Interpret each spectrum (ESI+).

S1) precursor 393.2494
+++ [over 25%]: 343.2129 [C19H27N4O2+ (CH6O2 lost)]; 235.1189 [C11H15N4O2+]; 393.2503 [C20H33N4O4+ (precursor)] | ++ [5 to 25%]: 110.0716 [C5H8N3+]; 361.2233 [C19H29N4O3+ (CH4O lost)]; 229.1337 [C14H17N2O+]; 70.0658 [C4H8N+]; 191.1543 [C12H19N2+]; 315.2180 [C18H27N4O+ (C2H6O3 lost)]; 162.1026 [C9H12N3+]; 218.1651 [C13H20N3+]; 166.0612 [C7H8N3O2+] | + [up to 5%]: 207.1242 [C10H15N4O+]; 274.1548 [C15H20N3O2+]
Result: Ion formula probably C20H33N4O4+. (p = 0.55). RT = 1.7 min

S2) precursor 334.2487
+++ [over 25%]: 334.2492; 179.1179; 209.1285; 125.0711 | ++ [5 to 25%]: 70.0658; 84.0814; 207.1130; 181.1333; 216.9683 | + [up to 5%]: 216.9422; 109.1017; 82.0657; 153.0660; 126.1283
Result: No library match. Candidate ion formulas, none certain: C19H32N3O2+, score 0.73. The first would be C19H31N3O2 as [M+H]+. If C19H32N3O2+: peaks explained: 209.1285 C11H17N2O2+, 207.1130 C11H15N2O2+, 181.1333 C10H17N2O+, 179.1179 C10H15N2O+, 153.0660 C7H9N2O2+, 126.1283 C8H16N+, 125.0711 C6H9N2O+, 109.1017 C8H13+, 84.0814 C5H10N+, 82.0657 C5H8N+, 70.0658 C4H8N+. RT = 1.8 min

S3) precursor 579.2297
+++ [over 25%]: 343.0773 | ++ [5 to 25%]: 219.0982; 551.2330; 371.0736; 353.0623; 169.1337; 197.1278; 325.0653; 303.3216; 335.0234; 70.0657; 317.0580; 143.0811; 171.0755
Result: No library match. Formula: undetermined. Fragments with one fitting formula: 169.1337 C9H17N2O+, 70.0657 C4H8N+. RT = 1.8 min

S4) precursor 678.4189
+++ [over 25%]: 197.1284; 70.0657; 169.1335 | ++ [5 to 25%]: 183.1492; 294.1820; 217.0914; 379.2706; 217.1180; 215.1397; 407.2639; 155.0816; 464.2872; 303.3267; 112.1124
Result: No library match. Formula: undetermined. Fragments with one fitting formula: 169.1335 C9H17N2O+, 155.0816 C7H11N2O2+, 112.1124 C7H14N+, 70.0657 C4H8N+. Possible markers: 70.0657 (proline immonium). RT = 1.8 min

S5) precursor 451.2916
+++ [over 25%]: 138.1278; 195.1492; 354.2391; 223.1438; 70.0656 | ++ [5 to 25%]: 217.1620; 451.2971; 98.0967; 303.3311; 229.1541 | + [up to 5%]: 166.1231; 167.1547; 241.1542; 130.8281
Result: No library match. Formula: undetermined. Fragments with one fitting formula: 138.1278 C9H16N+, 98.0967 C6H12N+, 70.0656 C4H8N+. Possible markers: 70.0656 (proline immonium). RT = 1.8 min

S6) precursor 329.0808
+++ [over 25%]: 301.0860 [C20H13O3+ (CO lost)]; 319.0967 | ++ [5 to 25%]: 84.9602; 283.0747 | + [up to 5%]: 329.0814 [C21H13O4+ (precursor)]; 219.2258; 121.0654; 301.1457
Result: Ion formula probably C21H13O4+. (p = 0.63). RT = 1.9 min

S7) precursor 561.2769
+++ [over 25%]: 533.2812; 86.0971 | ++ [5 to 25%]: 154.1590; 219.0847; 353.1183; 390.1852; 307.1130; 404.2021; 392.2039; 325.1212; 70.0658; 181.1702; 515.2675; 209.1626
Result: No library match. Formula: undetermined. Fragments with one fitting formula: 154.1590 C10H20N+, 86.0971 C5H12N+, 70.0658 C4H8N+. Possible markers: 86.0971 (leucine or isoleucine immonium). RT = 1.9 min

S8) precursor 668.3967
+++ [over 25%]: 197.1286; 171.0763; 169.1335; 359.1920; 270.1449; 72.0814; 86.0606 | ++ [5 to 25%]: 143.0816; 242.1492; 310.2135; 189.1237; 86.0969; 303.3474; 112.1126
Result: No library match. Formula: undetermined. Fragments with one fitting formula: 169.1335 C9H17N2O+, 143.0816 C6H11N2O2+, 112.1126 C7H14N+, 86.0969 C5H12N+, 86.0606 C4H8NO+, 72.0814 C4H10N+. RT = 1.9 min

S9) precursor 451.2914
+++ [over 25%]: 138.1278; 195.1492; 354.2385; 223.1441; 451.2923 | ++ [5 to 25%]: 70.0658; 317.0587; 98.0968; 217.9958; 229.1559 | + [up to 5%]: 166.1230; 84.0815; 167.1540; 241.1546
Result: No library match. Formula: undetermined. Fragments with one fitting formula: 138.1278 C9H16N+, 98.0968 C6H12N+, 70.0658 C4H8N+. Possible markers: 70.0658 (proline immonium). RT = 1.9 min

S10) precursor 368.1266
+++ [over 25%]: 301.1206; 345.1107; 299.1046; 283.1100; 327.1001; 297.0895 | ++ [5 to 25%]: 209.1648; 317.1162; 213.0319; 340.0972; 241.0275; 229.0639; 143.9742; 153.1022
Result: Likely iron adduct ion: FeC15H26N3O4+. (p = 0.84). RT = 1.9 min

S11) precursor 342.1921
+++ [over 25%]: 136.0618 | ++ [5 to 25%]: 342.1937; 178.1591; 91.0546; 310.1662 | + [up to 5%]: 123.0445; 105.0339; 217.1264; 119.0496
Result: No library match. Candidate ion formulas, none certain: C18H24N5O2+, score 0.34. Fragments with one fitting formula: 136.0618 C5H6N5+, 91.0546 C7H7+. Possible markers: 136.0618 (protonated adenine). RT = 1.9 min

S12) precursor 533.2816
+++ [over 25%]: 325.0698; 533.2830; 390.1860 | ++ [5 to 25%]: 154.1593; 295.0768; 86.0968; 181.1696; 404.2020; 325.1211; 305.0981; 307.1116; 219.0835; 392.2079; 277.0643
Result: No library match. Formula: undetermined. Fragments with one fitting formula: 154.1593 C10H20N+, 86.0968 C5H12N+. Possible markers: 86.0968 (leucine or isoleucine immonium). RT = 2.0 min

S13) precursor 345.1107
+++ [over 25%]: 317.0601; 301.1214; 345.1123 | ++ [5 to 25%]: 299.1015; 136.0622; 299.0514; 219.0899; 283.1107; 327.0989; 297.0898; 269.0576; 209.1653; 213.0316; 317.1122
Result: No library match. Formula: undetermined. Mass differences fit CO2 to 301.1214. Fragments with one fitting formula: 136.0622 C5H6N5+. Possible markers: 136.0622 (protonated adenine). RT = 2.0 min

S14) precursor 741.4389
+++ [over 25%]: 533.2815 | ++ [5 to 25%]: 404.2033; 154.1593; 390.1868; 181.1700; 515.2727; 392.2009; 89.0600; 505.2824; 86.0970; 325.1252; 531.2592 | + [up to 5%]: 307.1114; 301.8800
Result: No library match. Formula: undetermined. Fragments with one fitting formula: 154.1593 C10H20N+, 89.0600 C4H9O2+, 86.0970 C5H12N+. RT = 2.0 min

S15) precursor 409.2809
+++ [over 25%]: 359.2440 [C20H31N4O2+ (CH6O2 lost)]; 251.1505 [C12H19N4O2+]; 409.2799 [C21H37N4O4+ (precursor)]; 110.0717 [C5H8N3+] | ++ [5 to 25%]: 377.2554 [C20H33N4O3+ (CH4O lost)]; 223.1561 [C11H19N4O+]; 178.1341 [C10H16N3+]; 229.1338; 166.0613 [C7H8N3O2+]; 218.1656 [C13H20N3+]; 86.0971 [C5H12N+]; 234.1244 [C12H16N3O2+]; 191.1547 [C12H19N2+]; 189.1393 [C12H17N2+]
Result: Ion formula probably C21H37N4O4+. (p = 0.62). RT = 2.0 min

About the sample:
Organism or sample type: Staphylococcus
Acquired on: Q Exactive HF
Preparation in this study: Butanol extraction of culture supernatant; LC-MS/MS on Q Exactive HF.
Study design: Butanol-extracted peptides from bacterial culture supernatants of Staphylococcus were analysed by non-targeted LC-MS/MS. The design includes heterologous expression of an antimicrobial peptide gene cluster and knockouts of individual cluster genes, plus cultures in different media.
This injection: medium: BHI
Dataset: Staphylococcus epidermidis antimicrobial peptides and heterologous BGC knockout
Tags: Antimicrobial Peptides, Non-targeted Metabolomics
